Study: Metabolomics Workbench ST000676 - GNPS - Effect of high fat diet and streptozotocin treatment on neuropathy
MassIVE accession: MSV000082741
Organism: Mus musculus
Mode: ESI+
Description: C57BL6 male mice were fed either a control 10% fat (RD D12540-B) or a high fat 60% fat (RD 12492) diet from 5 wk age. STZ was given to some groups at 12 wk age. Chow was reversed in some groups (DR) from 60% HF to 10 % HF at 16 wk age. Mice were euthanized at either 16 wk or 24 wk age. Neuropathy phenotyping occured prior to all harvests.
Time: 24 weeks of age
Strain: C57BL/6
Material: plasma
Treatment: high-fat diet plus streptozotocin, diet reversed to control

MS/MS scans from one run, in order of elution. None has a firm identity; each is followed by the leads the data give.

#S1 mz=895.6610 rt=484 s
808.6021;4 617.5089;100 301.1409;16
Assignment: Tentative composition C50H97KO8P+. This ion alone may not settle the call.
Fragment ions: 617.5089: C39H69O5+

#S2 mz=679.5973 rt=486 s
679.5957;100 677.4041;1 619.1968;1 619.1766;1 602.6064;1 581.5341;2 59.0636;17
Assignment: Tentative composition C41H79N2O5+. This ion alone may not settle the call.

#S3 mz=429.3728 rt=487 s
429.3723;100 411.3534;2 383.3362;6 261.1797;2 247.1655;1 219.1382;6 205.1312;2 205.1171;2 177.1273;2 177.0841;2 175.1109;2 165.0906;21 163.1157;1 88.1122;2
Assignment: Tentative composition C29H49O2+.
Fragment ions: 429.3723: C29H49O2+ precursor; 219.1382: C14H19O2+; 177.1273: C12H17O+; 175.1109: C12H15O+; 165.0906: C10H13O2+

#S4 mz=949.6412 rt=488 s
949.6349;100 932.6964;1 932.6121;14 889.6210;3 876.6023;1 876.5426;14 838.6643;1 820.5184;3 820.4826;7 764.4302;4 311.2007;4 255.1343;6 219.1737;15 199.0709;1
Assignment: Neutral losses: NH3 to 932.6121, C2H4O2 to 889.6210. No formula scored well. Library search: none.

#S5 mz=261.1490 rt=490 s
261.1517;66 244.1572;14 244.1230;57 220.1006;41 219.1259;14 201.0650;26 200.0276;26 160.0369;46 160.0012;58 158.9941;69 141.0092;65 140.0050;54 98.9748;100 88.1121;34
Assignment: Neutral losses: NH3 to 244.1230. Low-mass fragments fit 88.1121 C5H14N+. No formula scored well. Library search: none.

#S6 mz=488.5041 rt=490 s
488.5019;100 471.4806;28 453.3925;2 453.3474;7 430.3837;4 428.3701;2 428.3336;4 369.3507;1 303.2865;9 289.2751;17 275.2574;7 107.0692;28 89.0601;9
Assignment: Low-mass fragments fit 107.0692 C4H11O3+, 89.0601 C4H9O2+. Commonly read as 89.0601 (polyethylene glycol unit), though other structures fit. No formula scored well. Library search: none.

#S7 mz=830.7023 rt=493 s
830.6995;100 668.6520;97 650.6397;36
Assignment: Neutral losses: C6H10O5 to 668.6520, C6H12O6 to 650.6397. No formula scored well. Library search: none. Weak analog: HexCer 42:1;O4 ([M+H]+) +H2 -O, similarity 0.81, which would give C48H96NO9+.

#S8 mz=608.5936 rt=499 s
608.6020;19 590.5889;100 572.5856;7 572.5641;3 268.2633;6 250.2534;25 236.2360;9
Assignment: Tentatively the lipid Cer 39:1;O2 (C39H77NO3, [M+H]+).
Fragment ions: 608.6020: C39H78NO3+ precursor; 590.5889: C39H76NO2+ (loss of H2O); 268.2633: C17H34NO+; 250.2534: C17H32N+; 236.2360: C16H30N+

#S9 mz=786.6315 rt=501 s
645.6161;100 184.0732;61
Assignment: Tentative composition C45H89NO7P+. A better scan would help confirm this.
Fragment ions: 645.6161: C43H81O3+; 184.0732: C5H15NO4P+

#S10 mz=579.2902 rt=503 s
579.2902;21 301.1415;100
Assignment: Tentative composition C32H44NaO8+. A better scan would help confirm this.

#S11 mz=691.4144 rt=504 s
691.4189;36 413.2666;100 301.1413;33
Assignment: Ion formula C40H60NaO8+; adduct and structure open. A better scan would help confirm this.

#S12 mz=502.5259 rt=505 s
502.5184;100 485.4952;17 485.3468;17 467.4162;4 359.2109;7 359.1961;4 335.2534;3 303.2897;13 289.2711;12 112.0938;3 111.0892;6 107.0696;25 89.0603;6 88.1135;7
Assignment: Low-mass fragments fit 107.0696 C4H11O3+, 89.0603 C4H9O2+. Commonly read as 89.0603 (polyethylene glycol unit), though other structures fit. No formula scored well. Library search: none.

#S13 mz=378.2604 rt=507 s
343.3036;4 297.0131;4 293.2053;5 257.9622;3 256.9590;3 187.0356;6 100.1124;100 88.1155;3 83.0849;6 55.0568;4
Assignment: Low-mass fragments fit 100.1124 C6H14N+, 83.0849 C6H11+. Candidate ion formulas, none certain: C17H36N3O6+ (score 0.15, explains 52%). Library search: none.

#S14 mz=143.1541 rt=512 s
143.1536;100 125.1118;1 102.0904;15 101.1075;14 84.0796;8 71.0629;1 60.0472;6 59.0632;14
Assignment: Ion C8H19N2+, likely [M+H]+ of C8H18N2; structure open.

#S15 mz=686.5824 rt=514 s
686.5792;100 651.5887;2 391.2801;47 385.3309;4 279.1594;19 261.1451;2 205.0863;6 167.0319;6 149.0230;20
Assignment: Tentative composition C42H81KNO3+. This ion alone may not settle the call.

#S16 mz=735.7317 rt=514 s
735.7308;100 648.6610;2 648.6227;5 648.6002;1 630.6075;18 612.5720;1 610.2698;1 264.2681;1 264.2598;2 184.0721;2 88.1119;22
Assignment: Low-mass fragments fit 88.1119 C5H14N+. Candidate ion formulas, none certain: C47H95N2O3+ (score 0.08, explains 36%). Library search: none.

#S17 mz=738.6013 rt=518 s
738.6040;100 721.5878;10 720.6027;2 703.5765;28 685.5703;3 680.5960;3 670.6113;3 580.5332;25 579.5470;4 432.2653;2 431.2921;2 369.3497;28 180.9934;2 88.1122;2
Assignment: Tentative composition C47H80NO5+.
Fragment ions: 738.6040: C47H80NO5+ precursor; 680.5960: C45H78NO3+ (loss of C2H2O2); 580.5332: C36H70NO4+; 579.5470: C41H71O+; 369.3497: C27H45+

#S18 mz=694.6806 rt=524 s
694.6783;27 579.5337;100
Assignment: Likely inorganic or metal-containing ion.

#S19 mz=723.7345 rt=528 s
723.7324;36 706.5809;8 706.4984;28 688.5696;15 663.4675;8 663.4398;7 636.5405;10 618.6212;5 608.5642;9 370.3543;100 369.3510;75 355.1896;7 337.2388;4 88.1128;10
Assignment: Low-mass fragments fit 88.1128 C5H14N+. Candidate ion formulas, none certain: C46H95N2O3+ (score 0.42, explains 42%). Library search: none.

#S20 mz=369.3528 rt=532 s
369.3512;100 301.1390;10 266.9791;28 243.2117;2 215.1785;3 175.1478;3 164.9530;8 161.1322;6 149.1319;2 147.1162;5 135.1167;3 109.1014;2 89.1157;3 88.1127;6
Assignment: Ion formula C27H45+; adduct and structure open.

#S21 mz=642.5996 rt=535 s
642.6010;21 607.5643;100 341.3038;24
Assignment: Tentative composition C39H80NO5+.
Fragment ions: 642.6010: C39H80NO5+ precursor; 607.5643: C39H75O4+ (loss of H2O + NH3); 341.3038: C21H41O3+

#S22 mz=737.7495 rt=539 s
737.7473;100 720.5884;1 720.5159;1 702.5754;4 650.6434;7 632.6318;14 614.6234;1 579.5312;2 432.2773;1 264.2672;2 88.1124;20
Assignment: Low-mass fragments fit 88.1124 C5H14N+. Candidate ion formulas, none certain: C47H97N2O3+ (score 0.23, explains 41%). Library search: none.

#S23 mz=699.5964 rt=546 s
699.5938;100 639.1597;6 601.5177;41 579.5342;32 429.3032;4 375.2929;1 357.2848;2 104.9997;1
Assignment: Likely inorganic or metal-containing ion.

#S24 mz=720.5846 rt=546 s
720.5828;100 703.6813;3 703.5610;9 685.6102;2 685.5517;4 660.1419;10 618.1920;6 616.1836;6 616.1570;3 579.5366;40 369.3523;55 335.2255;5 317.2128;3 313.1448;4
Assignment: Neutral losses: NH3 to 703.5610. Candidate ion formulas, none certain: C40H83NO7P+ (score 0.24, explains 55%). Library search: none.

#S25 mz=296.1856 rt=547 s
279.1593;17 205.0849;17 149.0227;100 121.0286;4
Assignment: [M+NH4]+ of C16H22O4; probably Dibutyl phthalate, CCCCOC(=O)c1ccccc1C(=O)OCCCC or a near isomer.
Fragment ions: 279.1593: C16H23O4+ (loss of NH3); 149.0227: C8H5O3+
Structure candidates for C16H22O4 [M+NH4]+, most likely first: Dibutyl phthalate, CCCCOC(=O)c1ccccc1C(=O)OCCCC: 45%; Diisobutyl phthalate, CC(C)COC(=O)c1ccccc1C(=O)OCC(C)C: 3%; other: 52%

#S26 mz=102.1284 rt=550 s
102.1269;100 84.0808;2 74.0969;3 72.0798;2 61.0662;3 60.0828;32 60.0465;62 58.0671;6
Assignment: Tentative composition C6H16N+.

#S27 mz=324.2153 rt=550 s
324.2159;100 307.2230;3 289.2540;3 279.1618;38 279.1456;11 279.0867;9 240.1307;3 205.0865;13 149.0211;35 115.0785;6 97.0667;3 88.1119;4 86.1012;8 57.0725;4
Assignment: Tentative composition C18H30NO4+. The call may need more than this one scan.

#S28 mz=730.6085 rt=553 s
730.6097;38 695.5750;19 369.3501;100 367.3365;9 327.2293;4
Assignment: Probably CE 22:6;O, C49H76O3, as [M+NH4]+.
Fragment ions: 730.6097: C49H80NO3+ precursor; 695.5750: C49H75O2+ (loss of H2O + NH3); 369.3501: C27H45+; 367.3365: C27H43+

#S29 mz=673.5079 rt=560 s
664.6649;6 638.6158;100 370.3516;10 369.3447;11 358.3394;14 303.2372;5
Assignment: Likely inorganic or metal-containing ion. A better scan would help confirm this.
